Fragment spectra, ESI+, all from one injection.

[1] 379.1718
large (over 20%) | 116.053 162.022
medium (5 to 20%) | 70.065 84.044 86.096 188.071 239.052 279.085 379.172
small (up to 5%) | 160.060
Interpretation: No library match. Formula: undetermined. Fragments with one fitting formula: 86.096 C5H12N+, 84.044 C4H6NO+, 70.065 C4H8N+. RT 151 s.

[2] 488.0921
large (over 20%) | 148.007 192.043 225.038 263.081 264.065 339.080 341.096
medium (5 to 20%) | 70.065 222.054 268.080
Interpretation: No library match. Formula: undetermined. Fragments with one fitting formula: 70.065 C4H8N+. RT 153 s.

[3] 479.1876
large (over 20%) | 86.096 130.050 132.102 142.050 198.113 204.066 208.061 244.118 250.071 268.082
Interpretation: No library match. Formula candidates: C19H31N2O12+, score 0.88. Top candidate: [M+H]+ of C19H30N2O12. If C19H31N2O12+: fragment formulas: 268.082 C12H14NO6+, 250.071 C12H12NO5+, 244.118 C11H18NO5+, 208.061 C10H10NO4+, 204.066 C11H10NO3+, 198.113 C10H16NO3+, 142.050 C6H8NO3+, 132.102 C6H14NO2+, 130.050 C5H8NO3+, 86.096 C5H12N+. RT 154 s.

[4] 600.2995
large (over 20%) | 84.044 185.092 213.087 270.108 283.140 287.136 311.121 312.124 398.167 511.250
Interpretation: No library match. Formula: undetermined. Fragments with one fitting formula: 84.044 C4H6NO+. RT 158 s.

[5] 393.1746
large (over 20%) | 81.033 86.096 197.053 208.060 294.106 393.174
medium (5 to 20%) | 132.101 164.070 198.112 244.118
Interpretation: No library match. Formula: undetermined. Fragments with one fitting formula: 86.096 C5H12N+. RT 162 s.

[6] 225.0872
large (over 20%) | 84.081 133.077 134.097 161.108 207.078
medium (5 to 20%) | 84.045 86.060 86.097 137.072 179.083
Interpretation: C10H13N2O4+; most likely C10H12N2O4 as [M+H]+. No structure assigned. This scan alone may not settle the call. RT 162 s.
Chance of each structure for C10H12N2O4 [M+H]+: 3-[5-(2-carboxyethyl)pyrazin-2-yl]propanoic acid, O=C(O)CCc1cnc(CCC(=O)O)cn1: 0.37 | other: 0.63
Peak formulas, by exact mass: 134.097 = C9H12N+ (loss of CHNO4) | 133.077 = C8H9N2+ (loss of C2H4O4) | 86.060 = C4H8NO+ | 84.081 = C5H10N+ | 84.045 = C4H6NO+

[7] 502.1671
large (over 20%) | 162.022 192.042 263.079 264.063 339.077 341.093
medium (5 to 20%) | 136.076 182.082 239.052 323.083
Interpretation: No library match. Formula: undetermined. Fragments with one fitting formula: 136.076 C8H10NO+. RT 163 s.

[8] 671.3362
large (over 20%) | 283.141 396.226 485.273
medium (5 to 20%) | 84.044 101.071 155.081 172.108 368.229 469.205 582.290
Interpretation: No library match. Formula: undetermined. Fragments with one fitting formula: 172.108 C7H14N3O2+, 155.081 C7H11N2O2+, 101.071 C4H9N2O+, 84.044 C4H6NO+. RT 165 s.

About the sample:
Species: Amycolatopsis japonicum
Acquired on: Orbitrap ID-X
Preparation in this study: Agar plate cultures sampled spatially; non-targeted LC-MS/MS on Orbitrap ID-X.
Sample: setting: agar plate
Data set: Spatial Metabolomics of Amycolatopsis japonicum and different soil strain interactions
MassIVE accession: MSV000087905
